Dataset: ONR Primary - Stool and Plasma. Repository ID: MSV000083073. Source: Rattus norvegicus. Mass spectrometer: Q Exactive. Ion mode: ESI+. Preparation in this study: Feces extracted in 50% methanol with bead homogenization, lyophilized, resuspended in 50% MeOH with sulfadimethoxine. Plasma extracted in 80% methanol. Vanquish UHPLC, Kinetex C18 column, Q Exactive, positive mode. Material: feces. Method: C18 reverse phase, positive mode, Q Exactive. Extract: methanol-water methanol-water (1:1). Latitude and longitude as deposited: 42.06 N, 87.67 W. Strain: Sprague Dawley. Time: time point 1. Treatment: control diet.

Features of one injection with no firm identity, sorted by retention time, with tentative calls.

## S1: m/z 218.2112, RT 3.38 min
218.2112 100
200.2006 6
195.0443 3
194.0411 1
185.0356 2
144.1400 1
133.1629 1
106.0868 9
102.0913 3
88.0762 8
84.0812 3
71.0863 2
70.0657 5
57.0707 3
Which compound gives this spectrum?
Neutral losses: H2O to 200.2006. Tentatively 2-[2-hydroxyethyl(octyl)amino]ethanol, CCCCCCCCN(CCO)CCO (C12H27NO2, [M+H]+). Confidence 0.57.
Ranked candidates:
2-[2-hydroxyethyl(octyl)amino]ethanol, CCCCCCCCN(CCO)CCO as [M+H]+: 57%
Dodecanoic acid, CCCCCCCCCCCC(=O)O as [M+NH4]+: 7%
other: 36%

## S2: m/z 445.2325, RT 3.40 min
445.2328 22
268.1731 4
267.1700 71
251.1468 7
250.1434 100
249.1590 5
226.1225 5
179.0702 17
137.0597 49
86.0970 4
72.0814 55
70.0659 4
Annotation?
Tentatively JBIR-94, COc1cc(CCC(=O)NCCCCNC(=O)CCc2ccc(O)c(OC)c2)ccc1O (C24H32N2O6, [M+H]+). Confidence 0.70.
Ranked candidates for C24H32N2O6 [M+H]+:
JBIR-94, COc1cc(CCC(=O)NCCCCNC(=O)CCc2ccc(O)c(OC)c2)ccc1O: 70%
other: 30%

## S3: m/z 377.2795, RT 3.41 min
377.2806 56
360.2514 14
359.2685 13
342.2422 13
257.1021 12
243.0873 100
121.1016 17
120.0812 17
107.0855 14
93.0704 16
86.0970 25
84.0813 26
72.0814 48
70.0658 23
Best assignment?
Best ion formula, uncertain: C22H37N2O3+. Confidence 0.59.
Ranked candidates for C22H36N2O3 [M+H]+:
CCC=CC=C1C(=O)C=CC1(O)CCCCCCCC(=O)NCCCCN (in silico): 8%
other: 92%

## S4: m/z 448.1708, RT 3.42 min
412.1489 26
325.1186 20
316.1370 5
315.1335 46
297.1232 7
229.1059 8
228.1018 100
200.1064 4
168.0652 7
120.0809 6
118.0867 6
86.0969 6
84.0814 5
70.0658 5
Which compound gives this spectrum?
Low-mass fragments fit 120.0809 C8H10N+, 118.0867 C5H12NO2+, 86.0969 C5H12N+, 84.0814 C5H10N+, 70.0658 C4H8N+. No formula scored well. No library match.

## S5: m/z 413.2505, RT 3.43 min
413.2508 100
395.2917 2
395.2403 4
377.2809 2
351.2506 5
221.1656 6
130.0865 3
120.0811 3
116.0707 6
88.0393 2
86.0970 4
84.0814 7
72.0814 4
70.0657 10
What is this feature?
Neutral losses: H2O to 395.2403. Low-mass fragments fit 116.0707 C5H10NO2+, 86.0970 C5H12N+, 84.0814 C5H10N+, 72.0814 C4H10N+, 70.0657 C4H8N+. No formula scored well. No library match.

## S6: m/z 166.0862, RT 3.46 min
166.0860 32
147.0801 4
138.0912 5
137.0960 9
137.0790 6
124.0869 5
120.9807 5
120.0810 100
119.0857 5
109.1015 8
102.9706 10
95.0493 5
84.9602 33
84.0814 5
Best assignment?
Neutral losses: CH2O2 to 120.0810. Ion C9H12NO2+, likely [M+H]+ of C9H11NO2; structure open. Confidence 0.78.
Ranked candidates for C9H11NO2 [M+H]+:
Phenylalanine, NC(Cc1ccccc1)C(=O)O: 16%
other: 84%

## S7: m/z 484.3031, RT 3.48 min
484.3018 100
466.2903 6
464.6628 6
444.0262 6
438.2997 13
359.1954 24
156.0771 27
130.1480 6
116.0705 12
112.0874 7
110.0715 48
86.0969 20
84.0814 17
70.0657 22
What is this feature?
Neutral losses: CH2O2 to 438.2997. Best ion formula, uncertain: C24H42N3O7+. This scan alone may not settle the call. Confidence 0.74.

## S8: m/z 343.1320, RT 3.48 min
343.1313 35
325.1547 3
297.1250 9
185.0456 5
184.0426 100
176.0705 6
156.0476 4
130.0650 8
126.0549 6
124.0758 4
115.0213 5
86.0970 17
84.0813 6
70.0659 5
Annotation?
Best ion formula, uncertain: C15H23N2O5S+. Confidence 0.66.

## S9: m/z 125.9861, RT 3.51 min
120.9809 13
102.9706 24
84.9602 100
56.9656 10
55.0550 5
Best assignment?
Probably not a sample metabolite as such: calcium adduct ion, CaC3H4NO2+. Confidence 0.65.

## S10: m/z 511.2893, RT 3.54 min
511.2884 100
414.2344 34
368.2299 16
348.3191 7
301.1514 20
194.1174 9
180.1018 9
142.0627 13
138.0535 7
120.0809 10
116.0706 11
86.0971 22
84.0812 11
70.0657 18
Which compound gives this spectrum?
Ion C26H40N4NaO5+, likely [M+Na]+ of C26H40N4O5; structure open. Confidence 0.80.

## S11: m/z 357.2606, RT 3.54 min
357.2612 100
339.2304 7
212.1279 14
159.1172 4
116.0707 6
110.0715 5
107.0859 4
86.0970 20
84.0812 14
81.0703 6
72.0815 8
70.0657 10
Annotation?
Low-mass fragments fit 86.0970 C5H12N+, 84.0812 C5H10N+, 81.0703 C6H9+, 72.0815 C4H10N+, 70.0657 C4H8N+. Formula candidates: C16H33N6O3+, score 0.27. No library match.

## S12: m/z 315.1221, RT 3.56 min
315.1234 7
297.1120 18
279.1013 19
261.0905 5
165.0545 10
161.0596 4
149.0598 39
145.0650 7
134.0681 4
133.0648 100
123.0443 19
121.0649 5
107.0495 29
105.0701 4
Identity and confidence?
Neutral losses: H2O to 297.1120, 2 H2O to 279.1013. Tentatively 6-Hydroxyenterolactone, O=C1OCC(Cc2cccc(O)c2)C1Cc1cc(O)ccc1O or a related isomer (C18H18O5, [M+H]+). Confidence 0.52.
Ranked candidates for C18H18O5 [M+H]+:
5-Hydroxyenterolactone, O=C1OCC(Cc2cccc(O)c2)C1Cc1cc(O)cc(O)c1: 26%
4'-Hydroxyenterolactone, O=C1OCC(Cc2ccc(O)c(O)c2)C1Cc1cccc(O)c1: 10%
4-Hydroxyenterolactone, O=C1OCC(Cc2cccc(O)c2)C1Cc1ccc(O)c(O)c1: 8%
6'-Hydroxyenterolactone, O=C1OCC(Cc2cc(O)ccc2O)C1Cc1cccc(O)c1: 4%
6-Hydroxyenterolactone, O=C1OCC(Cc2cccc(O)c2)C1Cc1cc(O)ccc1O: 4%
other: 48%

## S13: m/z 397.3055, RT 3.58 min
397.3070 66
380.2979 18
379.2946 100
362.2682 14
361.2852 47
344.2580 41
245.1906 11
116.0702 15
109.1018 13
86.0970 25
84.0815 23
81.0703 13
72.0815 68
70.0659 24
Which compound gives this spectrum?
Neutral losses: 2 H2O to 361.2852. Ion C22H41N2O4+, likely [M+H]+ of C22H40N2O4; structure open. Confidence 0.92.

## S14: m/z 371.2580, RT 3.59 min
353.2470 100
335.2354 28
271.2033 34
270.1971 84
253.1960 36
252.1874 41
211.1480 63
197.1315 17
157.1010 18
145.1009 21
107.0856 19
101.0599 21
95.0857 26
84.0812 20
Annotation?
Low-mass fragments fit 145.1009 C11H13+, 107.0856 C8H11+, 101.0599 C5H9O2+, 95.0857 C7H11+, 84.0812 C5H10N+. No formula scored well. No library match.

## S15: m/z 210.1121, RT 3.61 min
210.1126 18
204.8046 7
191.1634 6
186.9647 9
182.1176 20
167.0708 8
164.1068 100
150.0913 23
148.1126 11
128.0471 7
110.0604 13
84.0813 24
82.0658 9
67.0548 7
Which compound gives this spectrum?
Neutral losses: CO to 182.1176, CH2O2 to 164.1068, C2H4O2 to 150.0913. Tentatively 1-(pent-4-ynoylamino)cyclopentane-1-carboxylic acid, C#CCCC(=O)NC1(C(=O)O)CCCC1 (C11H15NO3, [M+H]+). Confidence 0.58.
Ranked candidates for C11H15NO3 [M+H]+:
1-(pent-4-ynoylamino)cyclopentane-1-carboxylic acid, C#CCCC(=O)NC1(C(=O)O)CCCC1: 58%
1-pent-4-ynoylpiperidine-2-carboxylic acid, C#CCCC(=O)N1CCCCC1C(=O)O: 6%
C#CCCCC(=O)N1CCCC1C(=O)O (in silico): 3%
other: 33%

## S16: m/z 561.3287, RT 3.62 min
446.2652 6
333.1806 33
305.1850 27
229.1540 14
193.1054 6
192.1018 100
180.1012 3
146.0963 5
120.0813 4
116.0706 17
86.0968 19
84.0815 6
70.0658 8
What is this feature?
Best ion formula, uncertain: C29H45N4O7+. Confidence 0.62.

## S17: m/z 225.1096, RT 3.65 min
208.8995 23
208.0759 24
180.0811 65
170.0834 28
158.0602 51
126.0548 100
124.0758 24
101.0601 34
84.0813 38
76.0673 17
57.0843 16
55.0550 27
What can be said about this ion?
Low-mass fragments fit 101.0601 C5H9O2+. No formula scored well. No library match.

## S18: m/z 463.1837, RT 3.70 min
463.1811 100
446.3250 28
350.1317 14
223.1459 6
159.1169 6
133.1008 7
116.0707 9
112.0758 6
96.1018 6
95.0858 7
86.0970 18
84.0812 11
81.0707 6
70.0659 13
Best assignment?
Low-mass fragments fit 133.1008 C10H13+, 116.0707 C5H10NO2+, 95.0858 C7H11+, 86.0970 C5H12N+, 84.0812 C5H10N+. No formula scored well. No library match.

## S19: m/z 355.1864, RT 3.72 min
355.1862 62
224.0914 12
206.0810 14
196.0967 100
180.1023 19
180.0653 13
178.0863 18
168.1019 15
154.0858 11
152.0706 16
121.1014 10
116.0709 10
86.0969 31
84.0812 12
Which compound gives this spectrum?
Ion C17H27N2O6+, likely [M+H]+ of C17H26N2O6; structure open. Confidence 0.74.

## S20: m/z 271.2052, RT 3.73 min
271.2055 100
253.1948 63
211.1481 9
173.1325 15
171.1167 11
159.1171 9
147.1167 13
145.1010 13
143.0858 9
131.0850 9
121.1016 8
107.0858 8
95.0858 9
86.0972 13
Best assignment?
Neutral losses: H2O to 253.1948. Low-mass fragments fit 173.1325 C13H17+, 171.1167 C13H15+, 147.1167 C11H15+, 145.1010 C11H13+, 143.0858 C11H11+. No formula scored well. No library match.

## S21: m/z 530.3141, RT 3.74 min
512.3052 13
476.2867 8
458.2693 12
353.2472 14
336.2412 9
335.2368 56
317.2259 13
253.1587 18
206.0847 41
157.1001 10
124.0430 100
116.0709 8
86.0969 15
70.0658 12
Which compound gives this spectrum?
Neutral losses: H2O to 512.3052. Best ion formula, uncertain: C27H48NO7S+. This spectrum alone may not be enough to confirm it. Confidence 0.63.

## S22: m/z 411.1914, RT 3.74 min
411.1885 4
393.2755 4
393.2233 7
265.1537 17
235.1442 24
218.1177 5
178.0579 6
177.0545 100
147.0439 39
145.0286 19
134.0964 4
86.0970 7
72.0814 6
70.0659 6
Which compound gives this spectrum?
[M+H]+ of C23H26N2O5, probably COc1cc(C=CC(=O)NCCCCNC(=O)C=Cc2ccc(O)cc2)ccc1O. Confidence 0.71.
Ranked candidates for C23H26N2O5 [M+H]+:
COc1cc(C=CC(=O)NCCCCNC(=O)C=Cc2ccc(O)cc2)ccc1O: 71%
Coumaroyl feruloylputrescine, COc1cc(C=CC(=O)N(CCCCN)C(=O)C=Cc2ccc(O)cc2)ccc1O: 4%
other: 25%

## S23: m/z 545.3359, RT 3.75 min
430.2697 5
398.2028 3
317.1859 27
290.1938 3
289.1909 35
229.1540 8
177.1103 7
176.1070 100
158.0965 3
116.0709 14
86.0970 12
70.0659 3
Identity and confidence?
Low-mass fragments fit 116.0709 C5H10NO2+, 86.0970 C5H12N+. No formula scored well. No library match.

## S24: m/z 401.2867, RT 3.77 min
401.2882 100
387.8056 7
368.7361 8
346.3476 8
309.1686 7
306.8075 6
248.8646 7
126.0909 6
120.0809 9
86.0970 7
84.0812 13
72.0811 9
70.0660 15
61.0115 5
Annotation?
Best ion formula, uncertain: C18H37N6O4+. This spectrum alone may not be enough to confirm it. Confidence 0.60.

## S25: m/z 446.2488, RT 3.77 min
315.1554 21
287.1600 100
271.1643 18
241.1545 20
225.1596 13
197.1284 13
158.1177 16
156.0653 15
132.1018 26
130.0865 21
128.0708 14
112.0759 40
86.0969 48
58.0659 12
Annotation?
Ion C20H36N3O8+, likely [M+H]+ of C20H35N3O8; structure open. Confidence 0.74.

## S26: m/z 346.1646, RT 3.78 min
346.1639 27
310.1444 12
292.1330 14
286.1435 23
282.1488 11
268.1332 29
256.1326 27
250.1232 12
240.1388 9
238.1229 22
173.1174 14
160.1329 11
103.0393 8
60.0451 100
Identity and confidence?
Neutral losses: 2 H2O to 310.1444, 3 H2O to 292.1330, C2H4O2 to 286.1435, CH2O2 + H2O to 282.1488. Ion C19H24NO5+, likely [M+H]+ of C19H23NO5; structure open. Confidence 0.71.

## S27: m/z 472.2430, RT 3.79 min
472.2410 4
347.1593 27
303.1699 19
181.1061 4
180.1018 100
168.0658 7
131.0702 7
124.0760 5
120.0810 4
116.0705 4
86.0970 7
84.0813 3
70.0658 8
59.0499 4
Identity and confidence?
Best ion formula, uncertain: C25H34N3O6+. This spectrum alone may not be enough to confirm it. Confidence 0.79.
Ranked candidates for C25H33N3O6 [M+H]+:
O=C(C=Cc1ccc(O)c(O)c1)NCCCCNCCCNC(=O)CCc1ccc(O)c(O)c1: 14%
NCCCCN(CCCNC(=O)CCc1ccc(O)c(O)c1)C(=O)C=Cc1ccc(O)c(O)c1 (in silico): 3%
other: 83%

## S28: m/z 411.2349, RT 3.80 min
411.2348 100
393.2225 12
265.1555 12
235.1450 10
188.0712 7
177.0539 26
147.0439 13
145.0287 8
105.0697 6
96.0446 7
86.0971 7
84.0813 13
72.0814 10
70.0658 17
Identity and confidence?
Low-mass fragments fit 96.0446 C5H6NO+, 86.0971 C5H12N+, 84.0813 C5H10N+, 72.0814 C4H10N+, 70.0658 C4H8N+. No formula scored well. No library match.

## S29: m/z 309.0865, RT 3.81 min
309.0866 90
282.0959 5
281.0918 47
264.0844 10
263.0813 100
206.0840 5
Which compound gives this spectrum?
Neutral losses: CO to 281.0918, CH2O2 to 263.0813. [M+H]+ of C17H12N2O4, probably Flazin, O=C(O)c1cc2c([nH]c3ccccc32)c(-c2ccc(CO)o2)n1. Confidence 0.75.
Ranked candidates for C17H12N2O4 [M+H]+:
Flazin, O=C(O)c1cc2c([nH]c3ccccc32)c(-c2ccc(CO)o2)n1: 75%
other: 25%
